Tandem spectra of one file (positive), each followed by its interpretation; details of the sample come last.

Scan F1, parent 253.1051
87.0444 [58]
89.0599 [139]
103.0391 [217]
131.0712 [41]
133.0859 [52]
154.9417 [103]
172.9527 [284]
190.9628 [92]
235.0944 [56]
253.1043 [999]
Tentative composition C11H18NaO5+. This scan alone may not settle the call. RT 0.9 min.

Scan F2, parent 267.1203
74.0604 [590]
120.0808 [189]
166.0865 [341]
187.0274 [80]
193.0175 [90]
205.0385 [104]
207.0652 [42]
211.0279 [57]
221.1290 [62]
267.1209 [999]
By mass alone: 120.0808 C8H10N+, 74.0604 C3H8NO+. Often a marker: 120.0808 (phenylalanine immonium); isomers are possible. RT 0.8 min.

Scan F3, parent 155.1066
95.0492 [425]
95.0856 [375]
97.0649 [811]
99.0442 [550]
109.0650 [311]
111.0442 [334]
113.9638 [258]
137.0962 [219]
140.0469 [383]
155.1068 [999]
Precursor loses H2O to 137.0962, C2H6O to 109.0650, C4H8 to 99.0442, C2H4O2 to 95.0856. By mass alone: 137.0962 C9H13O+, 111.0442 C6H7O2+, 109.0650 C7H9O+, 99.0442 C5H7O2+, 97.0649 C6H9O+, 95.0856 C7H11+, 95.0492 C6H7O+. RT 0.8 min.

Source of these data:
Sample origin: Homo sapiens
Instrument: Q Exactive
Sample metadata: time: day 7; material: saliva swab; treatment: bacteriophage therapy with antibiotics; extract: methanol-water (4:1); clinical group: Staphylococcus aureus device infection; method: C18 reverse phase, positive ESI, Q Exactive
Dataset: Bacteriophage
Accession: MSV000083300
